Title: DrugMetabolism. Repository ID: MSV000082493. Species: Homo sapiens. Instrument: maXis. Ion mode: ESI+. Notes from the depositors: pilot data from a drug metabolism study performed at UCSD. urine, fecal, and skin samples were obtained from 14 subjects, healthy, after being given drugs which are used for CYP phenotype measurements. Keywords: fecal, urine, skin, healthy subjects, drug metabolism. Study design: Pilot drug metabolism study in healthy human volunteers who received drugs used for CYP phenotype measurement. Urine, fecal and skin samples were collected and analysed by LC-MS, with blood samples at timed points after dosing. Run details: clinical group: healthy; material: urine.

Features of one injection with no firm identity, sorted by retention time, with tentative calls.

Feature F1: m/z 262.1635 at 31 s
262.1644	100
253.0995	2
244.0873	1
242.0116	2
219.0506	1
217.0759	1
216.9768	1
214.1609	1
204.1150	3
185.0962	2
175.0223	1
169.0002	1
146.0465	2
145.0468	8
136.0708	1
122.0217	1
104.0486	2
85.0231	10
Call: Ion formula probably C12H24NO5+. This scan alone may not settle the call.

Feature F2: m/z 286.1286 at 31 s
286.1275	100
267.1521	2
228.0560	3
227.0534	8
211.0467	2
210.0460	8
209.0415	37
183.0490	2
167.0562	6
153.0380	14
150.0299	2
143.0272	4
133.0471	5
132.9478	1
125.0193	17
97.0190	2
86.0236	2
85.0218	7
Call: Ion C13H20NO6+, likely [M+H]+ of C13H19NO6; structure open. This scan alone may not settle the call.
Structure candidates for C13H19NO6 [M+H]+, most likely first: 5-hydroxymethyl-2-furoylcarnitine, C[N+](C)(C)CC(CC(=O)[O-])OC(=O)c1ccc(CO)o1, p=0.46; C=C(C(=C)C(=O)OC(CC(=O)[O-])C[N+](C)(C)C)C(=O)O, p=0.06; other, p=0.48
Annotated peaks: 153.0380 C4H9O6+ loss of C9H11N; 209.0415 C10H9O5+ loss of C3H11NO; 227.0534 C10H11O6+ loss of C3H9N; 286.1275 C13H20NO6+ precursor

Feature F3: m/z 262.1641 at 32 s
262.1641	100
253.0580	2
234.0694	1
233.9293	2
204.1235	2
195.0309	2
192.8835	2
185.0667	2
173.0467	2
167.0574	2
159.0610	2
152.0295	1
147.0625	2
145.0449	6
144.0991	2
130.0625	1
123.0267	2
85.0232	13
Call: Ion formula C12H24NO5+; adduct and structure open. This scan alone may not settle the call.

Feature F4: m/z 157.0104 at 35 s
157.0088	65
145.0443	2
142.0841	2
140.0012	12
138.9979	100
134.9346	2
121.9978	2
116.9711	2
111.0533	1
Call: Tentatively Malic acid, O=C(O)CC(O)C(=O)O (C4H6O5, [M+Na]+).
Annotated peaks: 138.9979 C4H4NaO4+ loss of H2O; 157.0088 C4H6NaO5+ precursor

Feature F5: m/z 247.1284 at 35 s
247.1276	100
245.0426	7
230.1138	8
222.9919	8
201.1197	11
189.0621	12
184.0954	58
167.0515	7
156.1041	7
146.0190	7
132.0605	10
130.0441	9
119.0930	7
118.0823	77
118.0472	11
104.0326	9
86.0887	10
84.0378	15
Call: Ion formula probably C10H19N2O5+. This scan alone may not settle the call.

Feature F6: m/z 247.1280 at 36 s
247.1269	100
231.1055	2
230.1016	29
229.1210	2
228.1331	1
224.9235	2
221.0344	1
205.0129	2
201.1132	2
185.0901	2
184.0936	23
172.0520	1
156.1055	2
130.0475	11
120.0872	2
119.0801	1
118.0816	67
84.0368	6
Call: Ion formula C10H19N2O5+; adduct and structure open. This scan alone may not settle the call.

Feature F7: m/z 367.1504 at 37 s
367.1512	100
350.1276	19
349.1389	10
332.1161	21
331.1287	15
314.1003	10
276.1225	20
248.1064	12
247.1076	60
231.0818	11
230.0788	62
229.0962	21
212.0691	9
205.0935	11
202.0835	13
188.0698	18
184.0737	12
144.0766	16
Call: [M+H]+ of C17H22N2O7; probably 1-beta-D-Glucopyranosyl-L-tryptophan, NC(Cc1cn(C2OC(CO)C(O)C(O)C2O)c2ccccc12)C(=O)O or a near isomer.
Structure candidates for C17H22N2O7 [M+H]+, most likely first: Tryptophan 2-C-mannoside, NC(Cc1c(C2OC(CO)C(O)C(O)C2O)[nH]c2ccccc12)C(=O)O, p=0.30; O=C(O)C1Cc2c([nH]c3ccccc23)C(C(O)C(O)C(O)C(O)CO)N1, p=0.12; 1-beta-D-Glucopyranosyl-L-tryptophan, NC(Cc1cn(C2OC(CO)C(O)C(O)C2O)c2ccccc12)C(=O)O, p=0.10; other, p=0.48
Annotated peaks: 184.0737 C12H10NO+ loss of C5H13NO6; 188.0698 C11H10NO2+ loss of C6H13NO5; 229.0962 C13H13N2O2+ loss of C4H10O5; 230.0788 C13H12NO3+ loss of C4H11NO4; 247.1076 C13H15N2O3+ loss of C4H8O4; 276.1225 C15H18NO4+ loss of C2H5NO3; 314.1003 C17H16NO5+ loss of 2 H2O + NH3; 331.1287 C17H19N2O5+ loss of 2 H2O; 349.1389 C17H21N2O6+ loss of H2O; 367.1512 C17H23N2O7+ precursor

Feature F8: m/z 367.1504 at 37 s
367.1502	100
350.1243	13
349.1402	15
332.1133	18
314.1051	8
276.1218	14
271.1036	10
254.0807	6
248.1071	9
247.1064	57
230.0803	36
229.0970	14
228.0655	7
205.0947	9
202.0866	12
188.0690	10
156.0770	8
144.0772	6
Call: Tentatively Tryptophan 2-C-mannoside, NC(Cc1c(C2OC(CO)C(O)C(O)C2O)[nH]c2ccccc12)C(=O)O (C17H22N2O7, [M+H]+). Class: Indoles and derivatives.
Structure candidates for C17H22N2O7 [M+H]+, most likely first: Tryptophan 2-C-mannoside, NC(Cc1c(C2OC(CO)C(O)C(O)C2O)[nH]c2ccccc12)C(=O)O, p=0.56; 1-beta-D-Glucopyranosyl-L-tryptophan, NC(Cc1cn(C2OC(CO)C(O)C(O)C2O)c2ccccc12)C(=O)O, p=0.05; O=C(O)C1Cc2c([nH]c3ccccc23)C(C(O)C(O)C(O)C(O)CO)N1, p=0.05; other, p=0.34
Annotated peaks: 188.0690 C11H10NO2+ loss of C6H13NO5; 202.0866 C12H12NO2+ loss of C5H11NO5; 205.0947 C11H13N2O2+ loss of C6H10O5; 229.0970 C13H13N2O2+ loss of C4H10O5; 230.0803 C13H12NO3+ loss of C4H11NO4; 247.1064 C13H15N2O3+ loss of C4H8O4; 254.0807 C15H12NO3+ loss of C2H11NO4; 276.1218 C15H18NO4+ loss of C2H5NO3; 332.1133 C17H18NO6+ loss of H2O + NH3; 349.1402 C17H21N2O6+ loss of H2O; 350.1243 C17H20NO7+ loss of NH3; 367.1502 C17H23N2O7+ precursor
